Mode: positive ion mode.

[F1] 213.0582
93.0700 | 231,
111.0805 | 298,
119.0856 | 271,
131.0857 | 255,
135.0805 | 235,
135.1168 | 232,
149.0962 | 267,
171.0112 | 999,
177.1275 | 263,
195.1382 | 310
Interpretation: Mass differences fit C3H6 to 171.0112. Ion formula probably C10H13O3S+. Possibly formed in the source. (p = 0.79). Eluted at 7.2 min.

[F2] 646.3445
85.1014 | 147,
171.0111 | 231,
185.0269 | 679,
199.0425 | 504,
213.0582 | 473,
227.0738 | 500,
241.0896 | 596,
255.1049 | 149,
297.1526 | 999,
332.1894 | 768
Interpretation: C32H56NO8S2+; most likely C16H26O4S as [2M+NH4]+. No structure assigned. This ion alone may not settle the call. (p = 0.86). Eluted at 7.5 min.

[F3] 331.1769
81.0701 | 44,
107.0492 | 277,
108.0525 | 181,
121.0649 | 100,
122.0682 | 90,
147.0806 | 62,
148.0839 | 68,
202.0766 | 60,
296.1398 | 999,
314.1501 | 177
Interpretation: Mass differences fit NH3 to 314.1501, H2O + NH3 to 296.1398. Composition C16H28NO4S+; not identified further. What was isolated is the M+1 isotope of that ion. Eluted at 7.4 min.

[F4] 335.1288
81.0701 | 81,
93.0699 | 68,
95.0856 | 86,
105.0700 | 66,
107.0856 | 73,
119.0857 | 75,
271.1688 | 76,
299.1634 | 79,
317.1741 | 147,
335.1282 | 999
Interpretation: Ion formula probably C16H24NaO4S+. This ion alone may not settle the call. (p = 0.84). Eluted at 7.4 min.

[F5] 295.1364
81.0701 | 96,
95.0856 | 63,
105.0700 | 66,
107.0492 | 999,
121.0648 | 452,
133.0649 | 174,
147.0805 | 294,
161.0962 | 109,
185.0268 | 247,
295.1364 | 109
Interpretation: Ranked ion formulas (unconfirmed): C16H23O3S+ 0.88. Under C16H23O3S+: main product ions: 185.0268 C8H9O3S+, 147.0805 C10H11O+, 121.0648 C8H9O+, 107.0492 C7H7O+. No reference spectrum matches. Eluted at 7.4 min.

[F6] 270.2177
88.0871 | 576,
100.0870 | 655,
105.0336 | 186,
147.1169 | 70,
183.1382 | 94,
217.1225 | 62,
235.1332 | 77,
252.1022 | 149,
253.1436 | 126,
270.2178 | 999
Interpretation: C14H28N3O2+; most likely C14H27N3O2 as [M+H]+. No structure assigned. (p = 0.70). Eluted at 7.3 min.

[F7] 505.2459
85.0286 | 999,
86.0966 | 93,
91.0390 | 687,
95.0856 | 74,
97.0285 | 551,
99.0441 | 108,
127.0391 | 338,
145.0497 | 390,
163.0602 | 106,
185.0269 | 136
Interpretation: Ranked ion formulas (unconfirmed): C25H34FN4O6+ 0.85. If right, neutral C25H33FN4O6, [M+H]+. Under C25H34FN4O6+: fragments: 145.0497 C6H9O4+, 97.0285 C5H5O2+, 91.0390 C3H7O3+, 85.0286 C4H5O2+. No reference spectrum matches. Eluted at 7.6 min.

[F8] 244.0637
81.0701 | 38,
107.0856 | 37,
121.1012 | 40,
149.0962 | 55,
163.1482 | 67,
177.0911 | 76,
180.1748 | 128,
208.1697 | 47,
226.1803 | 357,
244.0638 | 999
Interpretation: Ion formula probably C10H14NO4S+. The call may need more than this one scan. Eluted at 7.4 min.

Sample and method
Source given for the study: environmental samples
Mass spectrometer: Q Exactive
Study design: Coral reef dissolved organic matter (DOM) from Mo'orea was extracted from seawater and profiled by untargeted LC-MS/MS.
Material: seawater DOM (PPL extract)
Method: Q Exactive LC-MS/MS, PPL extract
Setting: coral reef, Mo'orea
Title: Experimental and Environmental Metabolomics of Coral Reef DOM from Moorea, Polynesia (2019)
